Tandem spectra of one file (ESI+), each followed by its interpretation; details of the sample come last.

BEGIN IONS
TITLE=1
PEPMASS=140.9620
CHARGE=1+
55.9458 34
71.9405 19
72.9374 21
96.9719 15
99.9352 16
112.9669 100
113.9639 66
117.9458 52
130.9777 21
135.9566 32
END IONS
Reads as inorganic or metal-containing ion. (p = 0.80). Elutes at 0.2 min.

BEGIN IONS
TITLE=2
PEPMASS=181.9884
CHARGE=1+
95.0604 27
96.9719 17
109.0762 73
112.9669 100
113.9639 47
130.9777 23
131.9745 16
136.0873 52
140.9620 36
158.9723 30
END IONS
Reads as inorganic or metal-containing ion. (p = 0.80). Elutes at 0.2 min.

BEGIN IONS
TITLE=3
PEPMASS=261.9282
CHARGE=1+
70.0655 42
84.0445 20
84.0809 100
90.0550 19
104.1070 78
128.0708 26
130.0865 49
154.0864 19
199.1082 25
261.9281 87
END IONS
No confident match or formula. Elutes at 0.3 min.

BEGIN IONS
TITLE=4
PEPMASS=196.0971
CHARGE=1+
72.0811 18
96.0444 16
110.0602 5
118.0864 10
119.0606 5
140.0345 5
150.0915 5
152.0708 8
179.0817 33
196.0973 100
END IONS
Composition C10H14NO3+; not identified further. (p = 0.99). Elutes at 0.3 min.
Assigned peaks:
m/z 196.0973 C10H14NO3+ (precursor)
m/z 152.0708 C8H10NO2+ (C2H4O lost)
m/z 150.0915 C9H12NO+ (CH2O2 lost)
m/z 140.0345 C6H6NO3+ (C4H8 lost)
m/z 110.0602 C6H8NO+ (C4H6O2 lost)
m/z 96.0444 C5H6NO+
m/z 72.0811 C4H10N+

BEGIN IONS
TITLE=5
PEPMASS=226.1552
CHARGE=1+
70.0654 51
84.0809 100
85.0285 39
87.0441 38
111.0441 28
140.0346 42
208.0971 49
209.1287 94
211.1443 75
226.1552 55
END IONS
Precursor loses NH3 to 209.1287. Candidate ion formulas, none certain: C11H20N3O2+ 0.85. Top candidate: [M+H]+ of C11H19N3O2. Assuming C11H20N3O2+: fragments: 209.1287 C11H17N2O2+, 111.0441 C6H7O2+, 87.0441 C4H7O2+, 85.0285 C4H5O2+, 84.0809 C5H10N+, 70.0654 C4H8N+. Elutes at 0.4 min.

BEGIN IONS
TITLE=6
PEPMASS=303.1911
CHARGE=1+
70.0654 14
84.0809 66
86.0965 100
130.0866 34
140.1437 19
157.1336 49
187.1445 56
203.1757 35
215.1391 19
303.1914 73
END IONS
Composition C14H27N2O5+; not identified further. A better scan would help confirm this. (p = 0.92). Elutes at 0.6 min.
Assigned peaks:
m/z 303.1914 C14H27N2O5+ (precursor)
m/z 215.1391 C10H19N2O3+ (C4H8O2 lost)
m/z 203.1757 C10H23N2O2+
m/z 187.1445 C9H19N2O2+
m/z 157.1336 C8H17N2O+
m/z 140.1437 C9H18N+
m/z 130.0866 C6H12NO2+
m/z 86.0965 C5H12N+
m/z 84.0809 C5H10N+
m/z 70.0654 C4H8N+

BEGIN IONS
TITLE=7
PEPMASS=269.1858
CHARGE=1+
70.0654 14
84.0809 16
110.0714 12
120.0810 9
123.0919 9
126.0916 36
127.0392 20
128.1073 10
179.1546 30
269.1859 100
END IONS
Low-mass fragments fit 128.1073 C7H14NO+, 127.0392 C6H7O3+, 126.0916 C7H12NO+, 123.0919 C7H11N2+, 120.0810 C8H10N+, 84.0809 C5H10N+, 70.0654 C4H8N+. Often a marker: 120.0810 (phenylalanine immonium), 84.0809 (lysine or pipecolate immonium), 70.0654 (proline immonium); isomers are possible. Elutes at 0.6 min.

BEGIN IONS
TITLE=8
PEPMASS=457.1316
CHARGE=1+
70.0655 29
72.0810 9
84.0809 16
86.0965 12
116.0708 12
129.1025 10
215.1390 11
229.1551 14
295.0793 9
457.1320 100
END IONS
Precursor loses C6H10O5 to 295.0793. Low-mass fragments fit 129.1025 C6H13N2O+, 116.0708 C5H10NO2+, 86.0965 C5H12N+, 84.0809 C5H10N+, 72.0810 C4H10N+, 70.0655 C4H8N+. Often a marker: 86.0965 (leucine or isoleucine immonium), 84.0809 (lysine or pipecolate immonium), 70.0655 (proline immonium); isomers are possible. Candidate ion formulas, none certain: C16H21N6O10+ 0.42. Elutes at 0.7 min.

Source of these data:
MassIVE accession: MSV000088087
